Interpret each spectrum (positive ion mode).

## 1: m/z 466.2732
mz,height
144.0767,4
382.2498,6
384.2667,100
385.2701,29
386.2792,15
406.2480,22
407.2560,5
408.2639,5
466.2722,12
Candidate ion formulas, none certain: C27H36N3O4+ (92% of fragment height). Mass differences fit C2H4O2 to 406.2480. Retention time: 141 s.

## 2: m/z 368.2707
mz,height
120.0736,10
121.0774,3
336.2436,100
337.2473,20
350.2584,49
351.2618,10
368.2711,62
Mass differences fit H2O to 350.2584, CH4O to 336.2436. Retention time: 144 s.

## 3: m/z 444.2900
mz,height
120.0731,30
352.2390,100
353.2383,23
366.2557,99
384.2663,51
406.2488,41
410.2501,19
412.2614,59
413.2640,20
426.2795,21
Candidate ion formulas, none certain: C22H42N3O4S+ (88% of fragment height). Mass differences fit H2O to 426.2795, CH4O to 412.2614, C2H4O2 to 384.2663. Retention time: 145 s.

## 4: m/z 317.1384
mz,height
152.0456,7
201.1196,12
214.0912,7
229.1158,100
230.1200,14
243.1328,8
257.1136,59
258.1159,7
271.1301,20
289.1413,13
Mass differences fit CO to 289.1413, CH2O2 to 271.1301, C2H4O2 to 257.1136. Retention time: 148 s.

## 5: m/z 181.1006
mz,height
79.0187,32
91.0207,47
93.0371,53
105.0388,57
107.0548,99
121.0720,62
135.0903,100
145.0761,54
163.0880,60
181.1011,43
Mass differences fit H2O to 163.0880. Retention time: 149 s.

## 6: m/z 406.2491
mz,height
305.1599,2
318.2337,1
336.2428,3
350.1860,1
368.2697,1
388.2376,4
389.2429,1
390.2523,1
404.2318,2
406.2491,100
Candidate ion formulas, none certain: C25H32N3O2+ (78% of fragment height). If right, neutral C25H31N3O2, [M+H]+. Under C25H32N3O2+: main product ions: 388.2376 C25H30N3O+, 350.1860 C21H24N3O2+, 336.2428 C22H30N3+. Mass differences fit H2O to 388.2376, C4H8 to 350.1860. Retention time: 155 s.

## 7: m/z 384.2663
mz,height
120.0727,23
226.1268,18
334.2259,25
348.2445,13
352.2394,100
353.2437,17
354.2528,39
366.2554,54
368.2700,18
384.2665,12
Candidate ion formulas, none certain: C21H39NO3P+ (82% of fragment height). Mass differences fit H2O to 366.2554, CH2O to 354.2528, CH4O to 352.2394, 2 H2O to 348.2445. Retention time: 158 s.

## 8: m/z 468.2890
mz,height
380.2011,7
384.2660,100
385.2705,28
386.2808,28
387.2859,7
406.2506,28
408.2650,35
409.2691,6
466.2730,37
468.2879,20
Candidate ion formulas, none certain: C27H38N3O4+ (90% of fragment height). Mass differences fit C2H4O2 to 408.2650. Retention time: 158 s.

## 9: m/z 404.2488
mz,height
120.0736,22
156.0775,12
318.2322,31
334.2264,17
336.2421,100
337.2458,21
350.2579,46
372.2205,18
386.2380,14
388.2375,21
Mass differences fit H2O to 386.2380, CH4O to 372.2205. Retention time: 160 s.

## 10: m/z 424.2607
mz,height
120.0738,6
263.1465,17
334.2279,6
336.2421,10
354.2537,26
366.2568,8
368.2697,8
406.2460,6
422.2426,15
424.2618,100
Mass differences fit H2O to 406.2460. Retention time: 166 s.

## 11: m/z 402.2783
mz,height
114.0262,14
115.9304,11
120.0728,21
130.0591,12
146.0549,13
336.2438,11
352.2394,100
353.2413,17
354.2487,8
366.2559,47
Candidate ion formulas, none certain: C20H40N3O3S+ (79% of fragment height). Mass differences fit 2 H2O to 366.2559. Retention time: 167 s.

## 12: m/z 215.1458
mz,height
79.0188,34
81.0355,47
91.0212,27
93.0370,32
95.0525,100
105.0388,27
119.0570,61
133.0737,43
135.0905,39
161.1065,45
Unknown. Retention time: 192 s.

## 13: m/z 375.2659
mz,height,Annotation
81.0357,40,
95.0530,100,
109.0710,65,
121.0729,45,
123.0880,37,
133.0736,36,
147.0914,53,C9H11N2+
161.1090,38,C10H13N2+
243.1933,39,C14H27O3+
279.2172,55,
Best ion formula, uncertain: C22H35N2O3+. Retention time: 196 s.

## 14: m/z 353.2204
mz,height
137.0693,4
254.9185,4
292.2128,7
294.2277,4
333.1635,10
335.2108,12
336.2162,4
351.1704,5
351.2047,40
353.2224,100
Candidate ion formulas, none certain: C22H29N2O2+ (44% of fragment height); C17H29N4O4+ (52% of fragment height). Mass differences fit H2O to 335.2108. Retention time: 198 s.

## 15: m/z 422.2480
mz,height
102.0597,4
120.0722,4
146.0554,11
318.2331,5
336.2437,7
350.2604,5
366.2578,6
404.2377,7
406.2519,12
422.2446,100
Candidate ion formulas, none certain: C22H36N3O3S+ (76% of fragment height). Mass differences fit H2O to 404.2377, C3H2O3 to 336.2437. Retention time: 200 s.

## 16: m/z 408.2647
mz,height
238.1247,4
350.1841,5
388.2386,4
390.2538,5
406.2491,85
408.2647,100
Candidate ion formulas, none certain: C25H34N3O2+ (90% of fragment height). If right, neutral C25H33N3O2, [M+H]+. Under C25H34N3O2+: fragment formulas: 390.2538 C25H32N3O+, 350.1841 C21H24N3O2+, 238.1247 C16H16NO+. Retention time: 201 s.

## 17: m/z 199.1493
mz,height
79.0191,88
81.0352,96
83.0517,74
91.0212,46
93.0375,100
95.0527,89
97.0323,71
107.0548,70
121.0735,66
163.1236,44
No annotation. Retention time: 201 s.

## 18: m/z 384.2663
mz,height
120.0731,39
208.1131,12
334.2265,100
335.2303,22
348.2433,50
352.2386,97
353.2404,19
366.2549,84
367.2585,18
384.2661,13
Mass differences fit H2O to 366.2549, CH4O to 352.2386, 2 H2O to 348.2433. Retention time: 203 s.

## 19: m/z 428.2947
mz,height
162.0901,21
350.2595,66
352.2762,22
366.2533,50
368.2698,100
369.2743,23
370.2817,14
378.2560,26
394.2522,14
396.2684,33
Mass differences fit CH4O to 396.2684, C2H4O2 to 368.2698. Retention time: 212 s.

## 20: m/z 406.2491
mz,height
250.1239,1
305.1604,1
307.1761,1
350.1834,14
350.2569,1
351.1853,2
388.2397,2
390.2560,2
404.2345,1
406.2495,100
Candidate ion formulas, none certain: C25H32N3O2+ (68% of fragment height). If right, neutral C25H31N3O2, [M+H]+. Under C25H32N3O2+: main product ions: 388.2397 C25H30N3O+, 350.2569 C23H32N3+, 350.1834 C21H24N3O2+, 250.1239 C17H16NO+. Mass differences fit H2O to 388.2397, C4H8 to 350.1834. Retention time: 217 s.

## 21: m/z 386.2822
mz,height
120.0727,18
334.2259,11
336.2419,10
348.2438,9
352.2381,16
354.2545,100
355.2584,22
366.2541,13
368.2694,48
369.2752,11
Candidate ion formulas, none certain: C23H36N3O2+ (74% of fragment height). If right, neutral C23H35N3O2, [M+H]+. Under C23H36N3O2+: fragment formulas: 368.2694 C23H34N3O+, 354.2545 C22H32N3O+, 352.2381 C22H30N3O+, 336.2419 C22H30N3+, 334.2259 C22H28N3+. Mass differences fit H2O to 368.2694, CH4O to 354.2545. Retention time: 217 s.

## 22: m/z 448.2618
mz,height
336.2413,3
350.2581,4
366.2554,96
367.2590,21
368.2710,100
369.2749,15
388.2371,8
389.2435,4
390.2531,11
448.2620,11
Candidate ion formulas, none certain: C25H39NO4P+ (95% of fragment height). Retention time: 218 s.

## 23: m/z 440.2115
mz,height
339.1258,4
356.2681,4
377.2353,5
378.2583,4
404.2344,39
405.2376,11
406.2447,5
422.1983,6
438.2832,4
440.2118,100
Candidate ion formulas, none certain: C25H31ClN3O2+ (73% of fragment height). Mass differences fit H2O to 422.1983, HCl to 404.2344. Retention time: 219 s.

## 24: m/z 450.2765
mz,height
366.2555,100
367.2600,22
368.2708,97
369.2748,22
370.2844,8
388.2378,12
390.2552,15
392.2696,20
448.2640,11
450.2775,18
Candidate ion formulas, none certain: C27H36N3O3+ (93% of fragment height). Mass differences fit C2H4O2 to 390.2552. Retention time: 223 s.

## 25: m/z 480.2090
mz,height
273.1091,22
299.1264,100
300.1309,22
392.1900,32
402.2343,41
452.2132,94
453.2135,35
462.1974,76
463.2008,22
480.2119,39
Candidate ion formulas, none certain: C25H35KN3O2S+ (85% of fragment height). If right, neutral C25H35N3O2S, [M+K]+. Under C25H35KN3O2S+: fragments: 462.1974 C25H33KN3OS+, 452.2132 C24H35KN3OS+, 273.1091 C15H22KS+. Mass differences fit H2O to 462.1974, CO to 452.2132. Retention time: 227 s.

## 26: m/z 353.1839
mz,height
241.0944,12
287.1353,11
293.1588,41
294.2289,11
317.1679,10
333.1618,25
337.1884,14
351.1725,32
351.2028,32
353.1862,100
Mass differences fit C2H4O2 to 293.1588. Retention time: 228 s.

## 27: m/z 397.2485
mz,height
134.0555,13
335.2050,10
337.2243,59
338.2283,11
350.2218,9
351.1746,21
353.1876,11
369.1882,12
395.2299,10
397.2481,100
Mass differences fit C2H4O2 to 337.2243. Retention time: 228 s.

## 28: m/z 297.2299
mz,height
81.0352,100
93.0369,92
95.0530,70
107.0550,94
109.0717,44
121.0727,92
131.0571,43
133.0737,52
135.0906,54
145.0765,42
Low-mass fragments fit 81.0352 C5H5O+. Retention time: 232 s.

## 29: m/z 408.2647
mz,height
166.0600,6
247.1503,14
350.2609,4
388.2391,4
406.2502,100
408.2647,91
Candidate ion formulas, none certain: C25H34N3O2+ (81% of fragment height). Retention time: 232 s.

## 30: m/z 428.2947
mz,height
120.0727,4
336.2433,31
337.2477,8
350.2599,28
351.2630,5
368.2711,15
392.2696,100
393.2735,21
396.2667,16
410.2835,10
Candidate ion formulas, none certain: C25H38N3O3+ (89% of fragment height). Mass differences fit H2O to 410.2835, CH4O to 396.2667, 2 H2O to 392.2696, C2H4O2 to 368.2711. Retention time: 237 s.

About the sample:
Sample origin: Cyanobacteria
Mass spectrometer: maXis
This injection: method: C18 reversed phase, ESI, maXis Q-TOF
Project: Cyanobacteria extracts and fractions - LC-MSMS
